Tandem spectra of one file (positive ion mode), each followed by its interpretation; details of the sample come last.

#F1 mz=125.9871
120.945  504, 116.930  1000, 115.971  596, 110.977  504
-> Reads as inorganic or metal-containing ion. Estimated probability 0.80. Elutes at 4.4 min.

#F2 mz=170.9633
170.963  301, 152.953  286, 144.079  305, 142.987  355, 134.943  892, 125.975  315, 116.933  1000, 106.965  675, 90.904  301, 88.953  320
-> Reads as inorganic or metal-containing ion. Estimated probability 0.65. Elutes at 4.5 min.

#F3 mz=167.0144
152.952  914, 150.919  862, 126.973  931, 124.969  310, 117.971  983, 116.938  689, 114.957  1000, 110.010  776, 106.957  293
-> Reads as inorganic or metal-containing ion. Estimated probability 0.65. Elutes at 4.3 min.

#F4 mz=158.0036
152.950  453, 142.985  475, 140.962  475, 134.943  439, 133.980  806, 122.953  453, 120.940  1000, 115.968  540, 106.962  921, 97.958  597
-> Reads as inorganic or metal-containing ion. Estimated probability 0.65. Elutes at 4.6 min.

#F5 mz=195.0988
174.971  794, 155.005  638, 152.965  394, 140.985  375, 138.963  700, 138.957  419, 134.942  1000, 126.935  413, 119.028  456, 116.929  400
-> No formula scored well. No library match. Elutes at 4.6 min.

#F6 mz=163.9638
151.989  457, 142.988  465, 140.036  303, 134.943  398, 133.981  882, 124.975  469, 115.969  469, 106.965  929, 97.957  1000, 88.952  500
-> Reads as inorganic or metal-containing ion. Estimated probability 0.80. Elutes at 4.4 min.

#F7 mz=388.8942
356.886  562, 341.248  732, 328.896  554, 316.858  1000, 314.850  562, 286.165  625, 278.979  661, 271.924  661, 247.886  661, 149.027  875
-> Reads as inorganic or metal-containing ion. Estimated probability 0.65. Elutes at 4.6 min.

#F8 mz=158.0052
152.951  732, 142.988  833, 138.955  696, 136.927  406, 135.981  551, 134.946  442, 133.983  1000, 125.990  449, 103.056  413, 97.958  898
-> Reads as inorganic or metal-containing ion. Estimated probability 0.65. Elutes at 4.3 min.

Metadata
Sample origin: Homo sapiens
Instrument: maXis
Preparation in this study: Mucus samples analysed by UPLC-MS/MS on a maXis QTOF instrument.
Material: lung mucus (sputum)
Data set: CF sinusitis samples
Tags: cystic fibrosis, sinusitis, sputum
MassIVE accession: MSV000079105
